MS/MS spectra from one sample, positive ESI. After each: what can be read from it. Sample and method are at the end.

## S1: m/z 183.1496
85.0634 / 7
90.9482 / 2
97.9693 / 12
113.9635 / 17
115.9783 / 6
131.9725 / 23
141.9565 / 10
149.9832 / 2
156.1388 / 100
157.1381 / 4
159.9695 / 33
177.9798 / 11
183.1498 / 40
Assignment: C10H19N2O+; most likely C10H18N2O as [M+H]+. No structure assigned. Elutes at 93 s.

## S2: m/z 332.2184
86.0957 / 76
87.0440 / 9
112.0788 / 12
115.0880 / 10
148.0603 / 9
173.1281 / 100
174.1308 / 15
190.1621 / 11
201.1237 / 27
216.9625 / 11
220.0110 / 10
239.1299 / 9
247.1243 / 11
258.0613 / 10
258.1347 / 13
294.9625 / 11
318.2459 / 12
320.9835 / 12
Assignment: Ion formula probably C15H30N3O5+. Elutes at 96 s.
Chance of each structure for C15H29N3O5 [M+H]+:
Ser-Ile-Ile, CCC(C)C(NC(=O)C(NC(=O)C(N)CO)C(C)CC)C(=O)O (0.14)
Thr-Val-Ile, CCC(C)C(NC(=O)C(NC(=O)C(N)C(C)O)C(C)C)C(=O)O (0.11)
Ser-Leu-Leu, CC(C)CC(NC(=O)C(CC(C)C)NC(=O)C(N)CO)C(=O)O (0.10)
Ser-Ile-Leu, CCC(C)C(NC(=O)C(N)CO)C(=O)NC(CC(C)C)C(=O)O (0.10)
Ser-Leu-Ile, CCC(C)C(NC(=O)C(CC(C)C)NC(=O)C(N)CO)C(=O)O (0.06)
something else (0.49)
Annotated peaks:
m/z 86.0957 C5H12N+
m/z 87.0440 C4H7O2+
m/z 148.0603 C5H10NO4+
m/z 173.1281 C8H17N2O2+
m/z 201.1237 C9H17N2O3+
m/z 239.1299 C13H19O4+ (loss of C2H11N3O)
m/z 258.1347 C12H20NO5+ (loss of C3H10N2)

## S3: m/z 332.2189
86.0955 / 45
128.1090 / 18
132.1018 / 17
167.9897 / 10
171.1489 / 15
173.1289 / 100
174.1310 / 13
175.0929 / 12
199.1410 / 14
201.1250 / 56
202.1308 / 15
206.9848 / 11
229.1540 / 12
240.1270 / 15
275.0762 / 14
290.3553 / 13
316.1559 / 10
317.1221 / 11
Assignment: Ion formula probably C15H30N3O5+. Elutes at 97 s.
Chance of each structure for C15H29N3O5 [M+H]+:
Ser-Leu-Leu, CC(C)CC(NC(=O)C(CC(C)C)NC(=O)C(N)CO)C(=O)O (0.21)
Ser-Ile-Ile, CCC(C)C(NC(=O)C(NC(=O)C(N)CO)C(C)CC)C(=O)O (0.13)
Ser-Ile-Leu, CCC(C)C(NC(=O)C(N)CO)C(=O)NC(CC(C)C)C(=O)O (0.05)
Thr-Val-Leu, CC(C)CC(NC(=O)C(NC(=O)C(N)C(C)O)C(C)C)C(=O)O (0.04)
something else (0.57)
Annotated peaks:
m/z 86.0955 C5H12N+
m/z 132.1018 C6H14NO2+
m/z 171.1489 C9H19N2O+
m/z 173.1289 C8H17N2O2+
m/z 201.1250 C9H17N2O3+
m/z 229.1540 C11H21N2O3+

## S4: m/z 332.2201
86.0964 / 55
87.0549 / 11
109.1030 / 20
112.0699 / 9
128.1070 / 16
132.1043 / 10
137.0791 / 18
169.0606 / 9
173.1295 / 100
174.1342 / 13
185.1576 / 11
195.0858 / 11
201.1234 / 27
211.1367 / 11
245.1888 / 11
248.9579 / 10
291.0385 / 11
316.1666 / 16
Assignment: Ion formula probably C15H30N3O5+. This scan alone may not settle the call. Elutes at 98 s.
Chance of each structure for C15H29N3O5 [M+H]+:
Ser-Ile-Ile, CCC(C)C(NC(=O)C(NC(=O)C(N)CO)C(C)CC)C(=O)O (0.10)
Thr-Val-Ile, CCC(C)C(NC(=O)C(NC(=O)C(N)C(C)O)C(C)C)C(=O)O (0.08)
Ser-Leu-Leu, CC(C)CC(NC(=O)C(CC(C)C)NC(=O)C(N)CO)C(=O)O (0.07)
Ser-Ile-Leu, CCC(C)C(NC(=O)C(N)CO)C(=O)NC(CC(C)C)C(=O)O (0.07)
Ser-Leu-Ile, CCC(C)C(NC(=O)C(CC(C)C)NC(=O)C(N)CO)C(=O)O (0.04)
something else (0.64)
Annotated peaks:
m/z 86.0964 C5H12N+
m/z 87.0549 C3H7N2O+
m/z 128.1070 C7H14NO+
m/z 169.0606 C7H9N2O3+
m/z 173.1295 C8H17N2O2+
m/z 201.1234 C9H17N2O3+

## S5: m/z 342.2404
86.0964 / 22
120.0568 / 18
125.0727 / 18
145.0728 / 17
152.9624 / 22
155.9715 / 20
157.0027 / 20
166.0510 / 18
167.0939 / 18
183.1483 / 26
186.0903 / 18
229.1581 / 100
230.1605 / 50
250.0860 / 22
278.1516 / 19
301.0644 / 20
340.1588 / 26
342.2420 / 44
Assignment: Ion formula probably C17H32N3O4+. This scan alone may not settle the call. Much of the strong signal is not assigned to this ion. Elutes at 100 s.

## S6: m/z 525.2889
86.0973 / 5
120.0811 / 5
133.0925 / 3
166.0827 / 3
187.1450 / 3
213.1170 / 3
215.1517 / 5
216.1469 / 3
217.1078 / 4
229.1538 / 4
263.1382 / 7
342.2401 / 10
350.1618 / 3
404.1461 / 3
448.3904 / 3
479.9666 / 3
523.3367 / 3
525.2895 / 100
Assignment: By mass alone: 120.0811 C8H10N+, 86.0973 C5H12N+. Elutes at 101 s.

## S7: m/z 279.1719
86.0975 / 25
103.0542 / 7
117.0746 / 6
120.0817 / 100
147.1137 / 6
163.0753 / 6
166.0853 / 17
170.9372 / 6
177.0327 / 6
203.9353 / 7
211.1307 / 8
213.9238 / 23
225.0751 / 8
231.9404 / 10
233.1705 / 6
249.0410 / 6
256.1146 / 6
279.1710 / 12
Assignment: C15H23N2O3+; most likely C15H22N2O3 as [M+H]+. No structure assigned. Likely class: Carboxylic acids and derivatives. Elutes at 102 s.
Annotated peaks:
m/z 86.0975 C5H12N+
m/z 103.0542 C8H7+
m/z 120.0817 C8H10N+
m/z 147.1137 C6H15N2O2+
m/z 163.0753 C10H11O2+
m/z 166.0853 C9H12NO2+
m/z 279.1710 C15H23N2O3+ (precursor)

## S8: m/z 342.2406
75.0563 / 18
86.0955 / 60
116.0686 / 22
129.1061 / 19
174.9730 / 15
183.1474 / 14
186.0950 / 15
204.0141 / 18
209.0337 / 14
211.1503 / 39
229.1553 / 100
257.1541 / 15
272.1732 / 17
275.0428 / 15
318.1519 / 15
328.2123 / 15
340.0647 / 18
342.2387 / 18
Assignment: Ion formula probably C17H32N3O4+. This scan alone may not settle the call. Elutes at 102 s.

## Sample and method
Species: Homo sapiens
Mass spectrometer: maXis
Preparation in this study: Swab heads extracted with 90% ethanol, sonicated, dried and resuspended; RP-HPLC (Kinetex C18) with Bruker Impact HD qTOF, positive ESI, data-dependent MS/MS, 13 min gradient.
Material: feces (swab extract)
Extract: 90% ethanol
Method: RP C18 LC-MS/MS positive, maXis qTOF
Study: AMG 500 antibiotics 09222016
Tags: Fecal, American Gut, antibiotic
